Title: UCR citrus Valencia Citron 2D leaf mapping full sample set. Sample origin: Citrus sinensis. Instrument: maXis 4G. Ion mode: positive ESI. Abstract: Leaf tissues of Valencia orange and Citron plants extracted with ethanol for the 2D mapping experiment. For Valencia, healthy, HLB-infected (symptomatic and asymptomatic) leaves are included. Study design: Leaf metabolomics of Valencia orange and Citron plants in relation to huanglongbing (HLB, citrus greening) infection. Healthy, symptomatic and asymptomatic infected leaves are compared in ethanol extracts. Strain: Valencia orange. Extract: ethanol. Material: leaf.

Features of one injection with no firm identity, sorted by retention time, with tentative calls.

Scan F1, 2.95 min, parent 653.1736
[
85.013 (int. 83),
127.038 (int. 293) = C6H7O3+,
148.074 (int. 68),
163.056 (int. 109),
177.051 (int. 270),
205.072 (int. 131) = C8H13O6+,
211.117 (int. 75) = C8H19O6+,
215.060 (int. 90),
223.133 (int. 116) = C13H19O3+,
271.071 (int. 113),
301.028 (int. 60),
315.056 (int. 120) = C9H15O12+,
317.024 (int. 105),
331.046 (int. 131) = C16H11O8+,
332.067 (int. 71),
333.036 (int. 109),
334.050 (int. 105),
337.109 (int. 146) = C13H21O10+,
337.147 (int. 131) = C14H25O9+,
344.935 (int. 75),
347.077 (int. 999) = C17H15O8+,
348.084 (int. 199),
348.128 (int. 98),
362.025 (int. 105),
373.025 (int. 75) = C10H13O15+,
411.391 (int. 71),
411.915 (int. 94),
453.156 (int. 135),
455.106 (int. 79) = C16H23O15+,
526.004 (int. 75),
549.173 (int. 90),
614.770 (int. 53),
637.072 (int. 94),
637.269 (int. 60),
649.683 (int. 83),
650.257 (int. 83)
]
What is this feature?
C29H33O17+; most likely C29H32O17 as [M+H]+. No structure assigned. This scan alone may not settle the call. Confidence 0.77.

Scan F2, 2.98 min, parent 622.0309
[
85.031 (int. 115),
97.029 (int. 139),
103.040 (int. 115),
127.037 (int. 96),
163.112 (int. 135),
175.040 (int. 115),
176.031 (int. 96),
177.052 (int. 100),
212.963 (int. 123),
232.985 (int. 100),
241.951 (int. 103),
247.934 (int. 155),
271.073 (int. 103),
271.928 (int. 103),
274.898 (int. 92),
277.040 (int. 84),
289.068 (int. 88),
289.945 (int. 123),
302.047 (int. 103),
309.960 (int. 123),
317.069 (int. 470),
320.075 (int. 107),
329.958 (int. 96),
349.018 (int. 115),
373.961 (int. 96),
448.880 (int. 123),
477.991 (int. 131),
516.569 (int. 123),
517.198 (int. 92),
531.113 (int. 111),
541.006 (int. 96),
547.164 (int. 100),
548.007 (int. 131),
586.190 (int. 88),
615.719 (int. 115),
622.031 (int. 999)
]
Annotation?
Formula: undetermined. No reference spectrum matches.

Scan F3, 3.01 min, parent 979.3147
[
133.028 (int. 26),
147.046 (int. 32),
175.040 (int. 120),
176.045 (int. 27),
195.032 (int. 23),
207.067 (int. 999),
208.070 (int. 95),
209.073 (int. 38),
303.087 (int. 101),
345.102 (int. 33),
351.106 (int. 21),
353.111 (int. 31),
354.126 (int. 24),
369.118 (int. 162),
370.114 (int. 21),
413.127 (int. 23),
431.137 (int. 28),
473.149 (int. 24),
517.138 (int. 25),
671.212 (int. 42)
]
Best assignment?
Tentative composition C45H55O24+. This scan alone may not settle the call.

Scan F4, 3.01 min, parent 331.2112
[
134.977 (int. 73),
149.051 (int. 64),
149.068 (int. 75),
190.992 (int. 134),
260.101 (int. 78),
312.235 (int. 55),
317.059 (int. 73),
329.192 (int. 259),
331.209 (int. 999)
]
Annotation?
Composition C15H32NaO6+; not identified further. This ion alone may not settle the call.

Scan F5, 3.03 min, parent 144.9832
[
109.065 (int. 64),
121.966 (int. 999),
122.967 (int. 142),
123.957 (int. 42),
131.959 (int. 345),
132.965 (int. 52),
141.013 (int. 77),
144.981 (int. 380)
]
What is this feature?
Tentative composition C5H2N2NaS+. This scan alone may not settle the call. Much of the strong signal is not assigned to this ion.

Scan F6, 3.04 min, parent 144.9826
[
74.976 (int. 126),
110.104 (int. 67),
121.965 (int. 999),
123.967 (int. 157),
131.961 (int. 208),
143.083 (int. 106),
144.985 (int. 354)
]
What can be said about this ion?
Tentative composition C2H7ClO3P+. This scan alone may not settle the call. Much of the strong signal is not assigned to this ion.

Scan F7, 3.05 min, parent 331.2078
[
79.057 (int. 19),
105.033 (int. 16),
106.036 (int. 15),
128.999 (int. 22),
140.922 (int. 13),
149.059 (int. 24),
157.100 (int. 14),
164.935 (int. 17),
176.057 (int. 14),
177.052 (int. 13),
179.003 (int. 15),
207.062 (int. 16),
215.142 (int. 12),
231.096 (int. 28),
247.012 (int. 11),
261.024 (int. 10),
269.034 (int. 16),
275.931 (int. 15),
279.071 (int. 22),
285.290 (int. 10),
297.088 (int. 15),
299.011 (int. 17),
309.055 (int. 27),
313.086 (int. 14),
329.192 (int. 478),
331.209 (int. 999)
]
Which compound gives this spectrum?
Composition C15H32NaO6+; not identified further. This ion alone may not settle the call.

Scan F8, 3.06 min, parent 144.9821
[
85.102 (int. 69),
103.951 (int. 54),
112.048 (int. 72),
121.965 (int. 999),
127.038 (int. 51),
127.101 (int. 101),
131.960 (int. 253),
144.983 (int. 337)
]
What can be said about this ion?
Reads as inorganic or metal-containing ion. Confidence 0.80.

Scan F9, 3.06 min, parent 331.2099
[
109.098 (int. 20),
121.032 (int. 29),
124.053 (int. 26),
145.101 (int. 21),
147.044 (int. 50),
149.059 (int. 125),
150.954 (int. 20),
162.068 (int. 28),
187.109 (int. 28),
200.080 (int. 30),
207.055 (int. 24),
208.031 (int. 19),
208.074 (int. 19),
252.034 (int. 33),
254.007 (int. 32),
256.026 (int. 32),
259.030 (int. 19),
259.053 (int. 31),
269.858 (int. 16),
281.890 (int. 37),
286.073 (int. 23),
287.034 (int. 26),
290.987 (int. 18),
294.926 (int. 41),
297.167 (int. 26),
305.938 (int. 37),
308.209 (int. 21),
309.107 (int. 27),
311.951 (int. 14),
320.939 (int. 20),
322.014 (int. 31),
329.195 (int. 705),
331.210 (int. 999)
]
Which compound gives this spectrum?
Composition C15H32NaO6+; not identified further. This ion alone may not settle the call.

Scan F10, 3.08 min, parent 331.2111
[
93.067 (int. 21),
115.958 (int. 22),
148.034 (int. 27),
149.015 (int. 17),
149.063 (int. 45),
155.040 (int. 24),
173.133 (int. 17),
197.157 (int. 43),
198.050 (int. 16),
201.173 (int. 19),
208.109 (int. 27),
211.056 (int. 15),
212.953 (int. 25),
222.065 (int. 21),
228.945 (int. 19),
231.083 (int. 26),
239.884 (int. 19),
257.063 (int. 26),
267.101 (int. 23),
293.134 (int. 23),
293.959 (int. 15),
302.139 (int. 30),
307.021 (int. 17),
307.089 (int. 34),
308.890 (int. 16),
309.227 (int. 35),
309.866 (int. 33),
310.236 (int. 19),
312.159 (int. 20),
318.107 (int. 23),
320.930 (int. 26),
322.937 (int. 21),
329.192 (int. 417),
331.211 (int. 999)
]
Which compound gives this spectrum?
Tentative composition C15H32NaO6+. This ion alone may not settle the call.

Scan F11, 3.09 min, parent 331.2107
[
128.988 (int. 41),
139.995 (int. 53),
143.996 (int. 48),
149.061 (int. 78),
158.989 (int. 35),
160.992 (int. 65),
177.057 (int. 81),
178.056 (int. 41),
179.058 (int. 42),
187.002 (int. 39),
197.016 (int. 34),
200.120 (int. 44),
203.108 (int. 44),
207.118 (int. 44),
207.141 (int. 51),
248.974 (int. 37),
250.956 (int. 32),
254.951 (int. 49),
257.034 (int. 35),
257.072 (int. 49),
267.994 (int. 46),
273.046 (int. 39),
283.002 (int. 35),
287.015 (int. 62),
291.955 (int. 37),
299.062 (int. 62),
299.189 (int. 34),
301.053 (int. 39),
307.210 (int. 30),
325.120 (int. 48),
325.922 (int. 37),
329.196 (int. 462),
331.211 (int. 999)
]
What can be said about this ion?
Tentative composition C15H32NaO6+. This ion alone may not settle the call.

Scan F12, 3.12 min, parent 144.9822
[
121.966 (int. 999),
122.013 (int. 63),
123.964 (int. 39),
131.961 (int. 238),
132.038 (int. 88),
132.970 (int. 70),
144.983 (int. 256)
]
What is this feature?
Reads as inorganic or metal-containing ion. Confidence 0.80.

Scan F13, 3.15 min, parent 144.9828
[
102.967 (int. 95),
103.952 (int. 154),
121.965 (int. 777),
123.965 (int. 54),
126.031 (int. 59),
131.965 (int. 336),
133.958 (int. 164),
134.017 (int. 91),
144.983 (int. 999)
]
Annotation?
Reads as inorganic or metal-containing ion. Confidence 0.80.

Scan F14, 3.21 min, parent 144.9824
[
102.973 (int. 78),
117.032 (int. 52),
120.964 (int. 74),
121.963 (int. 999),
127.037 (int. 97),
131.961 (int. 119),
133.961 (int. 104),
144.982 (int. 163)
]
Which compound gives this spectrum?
Reads as inorganic or metal-containing ion. Confidence 0.80.

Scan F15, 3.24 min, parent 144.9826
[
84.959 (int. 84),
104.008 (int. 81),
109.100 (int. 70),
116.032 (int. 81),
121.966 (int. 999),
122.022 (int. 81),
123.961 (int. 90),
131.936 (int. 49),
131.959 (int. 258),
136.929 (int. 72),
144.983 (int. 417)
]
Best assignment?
Tentative composition C5H2N2NaS+. This scan alone may not settle the call. Much of the strong signal is not assigned to this ion.

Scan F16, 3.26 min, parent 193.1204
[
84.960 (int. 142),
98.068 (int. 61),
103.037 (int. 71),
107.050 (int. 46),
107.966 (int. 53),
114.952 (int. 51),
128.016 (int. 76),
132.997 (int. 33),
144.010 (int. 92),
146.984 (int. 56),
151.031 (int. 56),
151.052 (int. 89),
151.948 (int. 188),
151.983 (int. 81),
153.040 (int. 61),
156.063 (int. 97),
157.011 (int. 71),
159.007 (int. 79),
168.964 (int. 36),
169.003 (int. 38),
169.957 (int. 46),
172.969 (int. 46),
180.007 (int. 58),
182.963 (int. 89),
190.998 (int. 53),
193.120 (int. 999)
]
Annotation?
Composition C10H18NaO2+; not identified further. This ion alone may not settle the call.
